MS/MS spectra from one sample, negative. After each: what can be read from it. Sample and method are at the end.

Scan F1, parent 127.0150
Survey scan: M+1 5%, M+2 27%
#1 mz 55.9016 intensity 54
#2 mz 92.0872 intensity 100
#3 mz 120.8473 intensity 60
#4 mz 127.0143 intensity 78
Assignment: Best ion formula, uncertain: C4H3N2O3-. Observed at 12.5 min. Energy setting: 40.

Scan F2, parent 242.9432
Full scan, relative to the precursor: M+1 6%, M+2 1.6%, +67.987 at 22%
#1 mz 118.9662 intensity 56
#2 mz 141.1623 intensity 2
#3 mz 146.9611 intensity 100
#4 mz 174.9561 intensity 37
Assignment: Reads as inorganic or metal-containing ion. A better scan would help confirm this. Observed at 12.3 min. Energy setting: 40.

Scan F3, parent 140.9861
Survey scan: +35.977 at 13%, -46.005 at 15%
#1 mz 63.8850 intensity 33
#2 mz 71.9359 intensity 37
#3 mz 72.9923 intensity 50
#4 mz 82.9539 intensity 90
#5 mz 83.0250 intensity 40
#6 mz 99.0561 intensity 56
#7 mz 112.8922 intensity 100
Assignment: Reads as inorganic or metal-containing ion. A better scan would help confirm this. Observed at 12.4 min. Energy setting: 40.

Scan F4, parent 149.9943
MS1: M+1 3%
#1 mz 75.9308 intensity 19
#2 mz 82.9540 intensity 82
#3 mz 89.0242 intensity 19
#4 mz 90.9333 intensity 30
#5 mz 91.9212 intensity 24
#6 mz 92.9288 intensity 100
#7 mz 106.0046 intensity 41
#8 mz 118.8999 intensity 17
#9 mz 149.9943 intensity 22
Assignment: Reads as inorganic or metal-containing ion. Observed at 12.5 min. Energy setting: 40.

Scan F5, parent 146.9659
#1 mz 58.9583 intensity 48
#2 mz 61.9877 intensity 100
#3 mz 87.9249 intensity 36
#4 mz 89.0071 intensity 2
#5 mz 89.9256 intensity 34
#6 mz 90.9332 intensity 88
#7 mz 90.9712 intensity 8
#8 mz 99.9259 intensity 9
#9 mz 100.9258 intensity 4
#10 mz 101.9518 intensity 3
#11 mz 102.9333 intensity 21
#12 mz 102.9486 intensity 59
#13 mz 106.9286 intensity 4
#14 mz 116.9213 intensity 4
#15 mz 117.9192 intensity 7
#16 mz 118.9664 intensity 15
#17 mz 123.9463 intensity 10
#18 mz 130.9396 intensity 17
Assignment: Reads as inorganic or metal-containing ion. The spectrum may be mixed. Observed at 12.5 min. Energy setting: 40.

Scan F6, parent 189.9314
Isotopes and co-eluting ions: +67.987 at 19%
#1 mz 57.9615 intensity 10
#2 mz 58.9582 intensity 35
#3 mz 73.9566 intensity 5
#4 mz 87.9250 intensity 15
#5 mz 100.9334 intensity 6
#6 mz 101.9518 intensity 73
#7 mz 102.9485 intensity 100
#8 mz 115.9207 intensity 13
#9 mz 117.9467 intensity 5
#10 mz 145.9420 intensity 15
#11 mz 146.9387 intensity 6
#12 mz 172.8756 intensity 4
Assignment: Reads as inorganic or metal-containing ion. Observed at 12.4 min. Energy setting: 40.

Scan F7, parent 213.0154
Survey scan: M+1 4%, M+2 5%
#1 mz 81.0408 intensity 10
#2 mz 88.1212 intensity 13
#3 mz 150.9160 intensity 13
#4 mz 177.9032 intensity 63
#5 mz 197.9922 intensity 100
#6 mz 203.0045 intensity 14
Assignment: Best ion formula, uncertain: C7H5N2O6-. A better scan would help confirm this. Some main peaks are unassigned, so the spectrum may be mixed. Observed at 12.5 min. Energy setting: 40.

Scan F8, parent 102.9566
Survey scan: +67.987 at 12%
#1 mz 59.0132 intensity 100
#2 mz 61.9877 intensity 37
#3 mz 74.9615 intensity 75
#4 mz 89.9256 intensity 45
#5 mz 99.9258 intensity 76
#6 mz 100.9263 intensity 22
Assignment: Reads as inorganic or metal-containing ion. Observed at 12.3 min. Energy setting: 40.

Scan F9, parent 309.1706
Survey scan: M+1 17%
#1 mz 59.0131 intensity 31 [C2H3O2-]
#2 mz 83.0415 intensity 13
#3 mz 162.1056 intensity 30 [C11H14O-•]
#4 mz 179.0714 intensity 16 [C10H11O3-]
#5 mz 180.0802 intensity 24 [C10H12O3-•]
#6 mz 183.1400 intensity 19 [C11H19O2-]
#7 mz 194.0866 intensity 16
#8 mz 209.1549 intensity 15 [C13H21O2-]
#9 mz 237.1498 intensity 16 [C14H21O3-]
#10 mz 277.1815 intensity 100
#11 mz 289.1649 intensity 15
#12 mz 309.1719 intensity 31 [C17H25O5- (precursor)]
Assignment: Best ion formula, uncertain: C17H25O5-. Observed at 12.4 min. Energy setting: 40.

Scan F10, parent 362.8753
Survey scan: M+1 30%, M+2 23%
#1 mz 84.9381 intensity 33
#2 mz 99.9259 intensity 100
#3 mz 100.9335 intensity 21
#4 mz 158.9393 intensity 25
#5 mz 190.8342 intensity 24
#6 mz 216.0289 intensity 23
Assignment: Reads as inorganic or metal-containing ion. Observed at 12.4 min. Energy setting: 40.

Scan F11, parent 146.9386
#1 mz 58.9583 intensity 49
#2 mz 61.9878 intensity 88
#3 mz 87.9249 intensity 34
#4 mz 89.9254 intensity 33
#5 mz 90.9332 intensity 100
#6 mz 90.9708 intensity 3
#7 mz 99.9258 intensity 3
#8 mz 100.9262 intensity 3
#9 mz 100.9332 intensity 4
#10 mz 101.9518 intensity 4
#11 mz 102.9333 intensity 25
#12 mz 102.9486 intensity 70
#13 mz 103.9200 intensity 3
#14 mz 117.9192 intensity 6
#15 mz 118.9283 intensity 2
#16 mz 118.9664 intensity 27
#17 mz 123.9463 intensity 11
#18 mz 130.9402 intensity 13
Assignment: Reads as inorganic or metal-containing ion. The spectrum may be mixed. Observed at 12.3 min. Energy setting: 40.

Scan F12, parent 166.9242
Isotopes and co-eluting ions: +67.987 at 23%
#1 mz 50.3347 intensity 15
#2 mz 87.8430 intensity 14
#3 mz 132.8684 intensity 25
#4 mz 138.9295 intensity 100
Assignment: Reads as inorganic or metal-containing ion. A better scan would help confirm this. Observed at 12.3 min. Energy setting: 40.

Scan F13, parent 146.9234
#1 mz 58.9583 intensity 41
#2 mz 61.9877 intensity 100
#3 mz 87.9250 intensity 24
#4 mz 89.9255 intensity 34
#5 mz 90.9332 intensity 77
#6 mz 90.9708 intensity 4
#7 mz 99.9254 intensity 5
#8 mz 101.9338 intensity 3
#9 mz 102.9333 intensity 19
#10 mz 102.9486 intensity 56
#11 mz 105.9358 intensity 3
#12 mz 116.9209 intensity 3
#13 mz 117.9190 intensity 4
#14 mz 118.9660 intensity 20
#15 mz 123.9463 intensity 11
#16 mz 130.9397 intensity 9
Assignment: Reads as inorganic or metal-containing ion. The spectrum may be mixed. Observed at 12.3 min. Energy setting: 40.

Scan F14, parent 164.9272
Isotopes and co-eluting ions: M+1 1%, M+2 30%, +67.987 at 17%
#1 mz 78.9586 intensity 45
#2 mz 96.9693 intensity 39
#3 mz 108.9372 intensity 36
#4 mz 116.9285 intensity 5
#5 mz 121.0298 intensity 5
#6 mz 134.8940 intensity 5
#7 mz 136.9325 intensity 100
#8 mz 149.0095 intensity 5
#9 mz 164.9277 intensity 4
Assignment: Reads as inorganic or metal-containing ion. Observed at 12.3 min. Energy setting: 40.

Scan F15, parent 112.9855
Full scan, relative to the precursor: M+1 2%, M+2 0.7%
#1 mz 68.9952 intensity 100 [CF3-]
#2 mz 84.9905 intensity 2
#3 mz 112.9858 intensity 4 [C2F3O2- (precursor)]
Assignment: [M-H]- of C2HF3O2, probably Trifluoroacetic acid, O=C(O)C(F)(F)F. Class: Carboxylic acids and derivatives. Observed at 12.5 min. Energy setting: 40.
Ranked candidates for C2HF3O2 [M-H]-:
- Trifluoroacetic acid, O=C(O)C(F)(F)F (0.81)
- other (0.19)

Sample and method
Source: Canis lupus familiaris
Mass spectrometer: Thermo Q Exactive Orbitrap
This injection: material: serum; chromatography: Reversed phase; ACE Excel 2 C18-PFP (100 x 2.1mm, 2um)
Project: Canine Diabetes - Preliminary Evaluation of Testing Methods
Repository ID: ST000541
